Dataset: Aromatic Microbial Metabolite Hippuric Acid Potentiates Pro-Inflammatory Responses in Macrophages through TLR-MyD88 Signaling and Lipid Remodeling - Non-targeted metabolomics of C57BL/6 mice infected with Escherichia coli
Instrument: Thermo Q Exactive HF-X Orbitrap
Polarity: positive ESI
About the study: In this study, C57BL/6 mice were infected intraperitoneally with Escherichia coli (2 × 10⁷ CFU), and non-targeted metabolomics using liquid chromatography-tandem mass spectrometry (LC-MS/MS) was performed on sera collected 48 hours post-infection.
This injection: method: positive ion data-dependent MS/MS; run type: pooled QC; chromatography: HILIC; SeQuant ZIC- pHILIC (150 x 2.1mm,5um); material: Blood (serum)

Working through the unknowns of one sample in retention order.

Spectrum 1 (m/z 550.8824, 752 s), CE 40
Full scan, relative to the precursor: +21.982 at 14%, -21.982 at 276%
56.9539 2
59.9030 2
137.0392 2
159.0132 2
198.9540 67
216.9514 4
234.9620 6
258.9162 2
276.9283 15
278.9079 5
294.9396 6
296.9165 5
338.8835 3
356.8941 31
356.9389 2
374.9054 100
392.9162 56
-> Reads as inorganic or metal-containing ion.

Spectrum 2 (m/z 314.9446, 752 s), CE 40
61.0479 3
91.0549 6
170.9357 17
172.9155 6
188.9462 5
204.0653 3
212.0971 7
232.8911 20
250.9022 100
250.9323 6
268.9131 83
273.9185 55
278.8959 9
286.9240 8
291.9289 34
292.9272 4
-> Reads as inorganic or metal-containing ion.

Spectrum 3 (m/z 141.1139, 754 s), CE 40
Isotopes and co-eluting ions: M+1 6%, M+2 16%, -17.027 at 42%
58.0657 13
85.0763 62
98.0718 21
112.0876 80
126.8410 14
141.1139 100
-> Likely Methenamine, C1N2CN3CN1CN(C2)C3 or a close isomer (C6H12N4, [M+H]+). Class: Diazinanes.
Possible structures for C6H12N4 [M+H]+ (probability): Methenamine, C1N2CN3CN1CN(C2)C3 45% | none of these 55%
Peaks: m/z 58.0657 C3H8N+ (C3H5N3 lost) | m/z 85.0763 C4H9N2+ (C2H4N2 lost) | m/z 98.0718 C4H8N3+ (C2H5N lost) | m/z 112.0876 C5H10N3+ (CH3N lost) | m/z 141.1139 C6H13N4+ (precursor)

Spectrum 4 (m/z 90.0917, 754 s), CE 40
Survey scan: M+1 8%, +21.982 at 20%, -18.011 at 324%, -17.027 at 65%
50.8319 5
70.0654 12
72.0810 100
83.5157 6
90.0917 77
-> Ion formula C4H12NO+; adduct and structure open. Class: Organonitrogen compounds. Possibly formed in the source.
Peaks: m/z 72.0810 C4H10N+ (H2O lost) | m/z 90.0917 C4H12NO+ (precursor)

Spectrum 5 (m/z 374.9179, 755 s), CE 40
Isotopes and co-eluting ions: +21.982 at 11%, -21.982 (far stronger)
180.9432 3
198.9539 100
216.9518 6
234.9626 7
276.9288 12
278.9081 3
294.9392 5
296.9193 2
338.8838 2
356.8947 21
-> Reads as inorganic or metal-containing ion.

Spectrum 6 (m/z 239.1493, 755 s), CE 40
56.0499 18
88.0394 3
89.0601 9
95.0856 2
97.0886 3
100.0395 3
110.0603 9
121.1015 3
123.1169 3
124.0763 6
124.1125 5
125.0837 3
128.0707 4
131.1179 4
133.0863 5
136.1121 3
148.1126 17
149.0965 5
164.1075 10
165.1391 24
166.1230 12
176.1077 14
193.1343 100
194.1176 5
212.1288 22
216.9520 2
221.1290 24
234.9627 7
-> Fragments with one fitting formula: 166.1230 C10H16NO+, 165.1391 C10H17N2+, 164.1075 C10H14NO+, 133.0863 C6H13O3+, 124.0763 C7H10NO+, 110.0603 C6H8NO+, 89.0601 C4H9O2+, 56.0499 C3H6N+. Formula: undetermined. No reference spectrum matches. The spectrum may be mixed.

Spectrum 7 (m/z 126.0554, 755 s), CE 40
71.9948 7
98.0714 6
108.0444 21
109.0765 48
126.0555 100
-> Tentative composition C6H8NO2+. The spectrum may be mixed.

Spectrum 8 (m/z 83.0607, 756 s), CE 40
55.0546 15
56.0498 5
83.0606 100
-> Ion formula C4H7N2+; adduct and structure open. Possibly formed in the source.

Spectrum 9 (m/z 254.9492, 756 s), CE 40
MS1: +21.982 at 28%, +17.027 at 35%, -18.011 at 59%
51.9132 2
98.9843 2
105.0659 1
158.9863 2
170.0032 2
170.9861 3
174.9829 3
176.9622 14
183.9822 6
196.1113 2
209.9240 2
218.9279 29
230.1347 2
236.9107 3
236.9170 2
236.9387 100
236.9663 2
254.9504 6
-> Reads as inorganic or metal-containing ion.

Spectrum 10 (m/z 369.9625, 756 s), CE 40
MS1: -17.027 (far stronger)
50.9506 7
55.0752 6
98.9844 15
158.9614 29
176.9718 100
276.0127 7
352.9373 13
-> Reads as inorganic or metal-containing ion.

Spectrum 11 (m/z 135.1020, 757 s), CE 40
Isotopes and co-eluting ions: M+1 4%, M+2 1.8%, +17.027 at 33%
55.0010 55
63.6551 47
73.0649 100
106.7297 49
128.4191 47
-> Ion formula C6H15O3+; adduct and structure open. A better scan would help confirm this. Some main peaks are unassigned, so the spectrum may be mixed.

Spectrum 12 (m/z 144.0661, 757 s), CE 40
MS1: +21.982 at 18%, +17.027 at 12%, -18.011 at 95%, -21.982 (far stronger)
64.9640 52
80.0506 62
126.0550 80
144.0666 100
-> Tentative composition C6H10NO3+. This ion alone may not settle the call.
Peaks: m/z 80.0506 C5H6N+ (CH2O2 + H2O lost) | m/z 126.0550 C6H8NO2+ (H2O lost) | m/z 144.0666 C6H10NO3+ (precursor)

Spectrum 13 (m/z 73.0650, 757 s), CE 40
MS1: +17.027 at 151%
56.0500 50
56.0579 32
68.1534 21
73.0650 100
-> Ion formula C4H9O+; adduct and structure open. A better scan would help confirm this.

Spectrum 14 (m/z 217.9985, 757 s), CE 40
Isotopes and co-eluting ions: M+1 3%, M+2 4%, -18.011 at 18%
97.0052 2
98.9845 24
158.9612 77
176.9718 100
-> Tentative composition C3H10NO6P2+. Class: Organic phosphonic acids and derivatives.
Peaks: m/z 158.9612 CH5O5P2+ (C2H5NO lost) | m/z 176.9718 CH7O6P2+ (C2H3N lost)

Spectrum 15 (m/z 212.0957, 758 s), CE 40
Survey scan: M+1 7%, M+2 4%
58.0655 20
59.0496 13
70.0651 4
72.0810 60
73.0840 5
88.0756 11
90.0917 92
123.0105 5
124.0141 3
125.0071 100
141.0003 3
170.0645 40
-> C7H18NO4S+; most likely C7H17NO4S as [M+H]+. No structure assigned. Class: Organic sulfonic acids and derivatives.
Possible structures for C7H17NO4S [M+H]+ (probability): C[N+](C)(CCO)CCCS(=O)(=O)[O-] 36% | CCN(CCO)CCCS(=O)(=O)O (in silico) 4% | none of these 60%
Peaks: m/z 58.0655 C3H8N+ | m/z 59.0496 C3H7O+ | m/z 72.0810 C4H10N+ | m/z 88.0756 C4H10NO+ | m/z 90.0917 C4H12NO+ | m/z 123.0105 C3H7O3S+ (C4H11NO lost)

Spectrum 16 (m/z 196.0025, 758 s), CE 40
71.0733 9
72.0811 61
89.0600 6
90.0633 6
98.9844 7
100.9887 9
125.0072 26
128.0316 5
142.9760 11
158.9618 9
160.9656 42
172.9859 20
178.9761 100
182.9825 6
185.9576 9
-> Reads as inorganic or metal-containing ion. The spectrum may be mixed.

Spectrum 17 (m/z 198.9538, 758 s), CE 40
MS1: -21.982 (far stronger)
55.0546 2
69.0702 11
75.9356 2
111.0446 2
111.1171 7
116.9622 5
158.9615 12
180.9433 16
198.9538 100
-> [M+Na]+ of CH6O6P2, probably Medronic acid, O=P(O)(O)CP(=O)(O)O.

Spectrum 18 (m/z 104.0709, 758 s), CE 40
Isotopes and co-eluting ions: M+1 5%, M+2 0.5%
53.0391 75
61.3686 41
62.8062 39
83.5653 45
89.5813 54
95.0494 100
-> Tentative composition C4H10NO2+. A better scan would help confirm this. Some main peaks are unassigned, so the spectrum may be mixed.

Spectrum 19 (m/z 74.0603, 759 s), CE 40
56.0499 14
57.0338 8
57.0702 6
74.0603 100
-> C3H8NO+; most likely C3H7NO as [M+H]+. No structure assigned. The spectrum may be mixed.
Possible structures for C3H7NO [M+H]+ (probability): Aminoacetone, CC(=O)CN 36% | none of these 64%
Peaks: m/z 56.0499 C3H6N+ (H2O lost) | m/z 57.0338 C3H5O+ (NH3 lost) | m/z 74.0603 C3H8NO+ (precursor)
